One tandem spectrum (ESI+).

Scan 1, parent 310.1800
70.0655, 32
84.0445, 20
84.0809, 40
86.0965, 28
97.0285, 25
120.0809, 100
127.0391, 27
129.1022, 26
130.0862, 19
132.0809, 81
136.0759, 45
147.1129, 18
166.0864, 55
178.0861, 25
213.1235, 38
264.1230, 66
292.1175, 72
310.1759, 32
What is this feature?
Ion formula probably C20H24NO2+. This spectrum alone may not be enough to confirm it. (p = 0.53). Observed at 26 s.
Peak formulas, by exact mass: 70.0655: C4H8N+; 84.0445: C4H6NO+; 84.0809: C5H10N+; 86.0965: C5H12N+; 97.0285: C5H5O2+; 120.0809: C8H10N+; 130.0862: C6H12NO2+; 132.0809: C9H10N+; 136.0759: C8H10NO+; 166.0864: C9H12NO2+; 178.0861: C10H12NO2+

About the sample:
Source: Mus musculus
Instrument: Q Exactive
Run details: material: caecum; method: reverse phase C18, positive ESI, Q Exactive; extract: methanol-water (1:1)
Project: ABX 3D Mouse Plates 1-16
Accession: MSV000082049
